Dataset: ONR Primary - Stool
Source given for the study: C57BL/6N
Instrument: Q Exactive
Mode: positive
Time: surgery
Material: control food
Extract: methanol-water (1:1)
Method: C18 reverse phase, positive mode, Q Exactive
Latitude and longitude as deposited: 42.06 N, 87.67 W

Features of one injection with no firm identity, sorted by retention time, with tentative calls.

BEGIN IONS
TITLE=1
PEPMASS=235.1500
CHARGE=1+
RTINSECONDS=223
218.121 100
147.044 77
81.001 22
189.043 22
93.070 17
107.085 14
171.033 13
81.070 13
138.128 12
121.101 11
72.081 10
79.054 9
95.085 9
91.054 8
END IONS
Small ions: 121.101 C9H13+, 107.085 C8H11+, 95.085 C7H11+, 93.070 C7H9+, 91.054 C7H7+, 81.070 C6H9+, 79.054 C6H7+.

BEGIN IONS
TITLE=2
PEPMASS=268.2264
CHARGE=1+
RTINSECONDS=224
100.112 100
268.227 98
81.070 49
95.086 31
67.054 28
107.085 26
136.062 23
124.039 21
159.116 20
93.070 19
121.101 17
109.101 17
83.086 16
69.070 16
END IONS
Best ion formula, uncertain: C16H30NO2+. Confidence 0.89.
Peaks:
67.054 = C5H7+
69.070 = C5H9+
81.070 = C6H9+
83.086 = C6H11+
93.070 = C7H9+
95.086 = C7H11+
100.112 = C6H14N+
107.085 = C8H11+
109.101 = C8H13+
121.101 = C9H13+
268.227 = C16H30NO2+ (precursor)

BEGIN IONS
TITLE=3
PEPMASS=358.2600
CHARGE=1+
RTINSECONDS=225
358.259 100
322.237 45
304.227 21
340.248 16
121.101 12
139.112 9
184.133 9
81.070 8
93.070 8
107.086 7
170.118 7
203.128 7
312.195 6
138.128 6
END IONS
Ion C19H36NO5+, likely [M+H]+ of C19H35NO5; structure open. Confidence 0.73.
Peaks:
81.070 = C6H9+
93.070 = C7H9+
107.086 = C8H11+
121.101 = C9H13+
138.128 = C9H16N+
139.112 = C9H15O+
170.118 = C9H16NO2+
184.133 = C10H18NO2+
203.128 = C10H19O4+
304.227 = C19H30NO2+ (loss of 3 H2O)
322.237 = C19H32NO3+ (loss of 2 H2O)
340.248 = C19H34NO4+ (loss of H2O)
358.259 = C19H36NO5+ (precursor)
